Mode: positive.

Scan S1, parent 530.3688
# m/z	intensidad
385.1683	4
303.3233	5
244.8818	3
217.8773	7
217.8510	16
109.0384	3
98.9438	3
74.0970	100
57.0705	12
Low-mass fragments fit 74.0970 C4H12N+. Ranked ion formulas (unconfirmed): C28H52NO8+ 0.20. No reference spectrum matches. Elutes at 453 s.

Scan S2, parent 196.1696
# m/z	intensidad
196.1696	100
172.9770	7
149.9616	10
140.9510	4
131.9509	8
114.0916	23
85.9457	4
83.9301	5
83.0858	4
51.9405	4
Likely formula C12H21NO ([M+H]+, ion C12H22NO+). Elutes at 455 s.

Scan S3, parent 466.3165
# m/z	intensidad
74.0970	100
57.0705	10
Best ion formula, uncertain: C26H44NO6+. Estimated probability 0.63. Elutes at 459 s.
Peak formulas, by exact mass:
57.0705: C4H9+
74.0970: C4H12N+

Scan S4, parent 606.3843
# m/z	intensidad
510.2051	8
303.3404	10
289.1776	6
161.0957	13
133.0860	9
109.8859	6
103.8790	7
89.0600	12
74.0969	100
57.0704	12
Low-mass fragments fit 133.0860 C6H13O3+, 89.0600 C4H9O2+, 74.0969 C4H12N+, 57.0704 C4H9+. Formula: undetermined. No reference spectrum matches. Elutes at 461 s.

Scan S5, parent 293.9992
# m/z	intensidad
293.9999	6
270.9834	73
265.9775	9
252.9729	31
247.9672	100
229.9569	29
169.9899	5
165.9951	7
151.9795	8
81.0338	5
Reads as inorganic or metal-containing ion. Estimated probability 0.80. Elutes at 463 s.

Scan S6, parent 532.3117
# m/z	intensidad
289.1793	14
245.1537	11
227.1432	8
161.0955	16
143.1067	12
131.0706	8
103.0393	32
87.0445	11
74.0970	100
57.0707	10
Best ion formula, uncertain: C26H46NO10+. Estimated probability 0.89. Elutes at 467 s.
Peak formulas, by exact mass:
57.0707: C4H9+
87.0445: C4H7O2+
103.0393: C4H7O3+
131.0706: C6H11O3+
143.1067: C8H15O2+
227.1432: C16H19O+
245.1537: C16H21O2+

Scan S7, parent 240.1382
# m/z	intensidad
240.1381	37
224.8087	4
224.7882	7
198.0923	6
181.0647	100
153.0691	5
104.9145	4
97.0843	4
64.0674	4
The ion is C16H18NO+. This scan alone may not settle the call. Estimated probability 0.95. Elutes at 469 s.
Peak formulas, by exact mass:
181.0647: C13H9O+ (loss of C3H9N)
198.0923: C13H12NO+ (loss of C3H6)
240.1381: C16H18NO+ precursor

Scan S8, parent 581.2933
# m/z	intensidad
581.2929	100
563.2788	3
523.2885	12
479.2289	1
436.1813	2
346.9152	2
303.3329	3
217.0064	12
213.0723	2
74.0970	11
The ion is C28H46NaO11+. This ion alone may not settle the call. Elutes at 469 s.

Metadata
Source given for the study: environmental samples
Mass spectrometer: Q Exactive
Run details: method: LC-MS/MS positive mode, Q Exactive; material: seawater dissolved organic matter (PPL extract); setting: shipboard incubation experiment
Dataset: LC-MS/MS based (pos mode) non-targeted Metabolomics from PPL solid-extracted DOM from EXPORTS ReRun
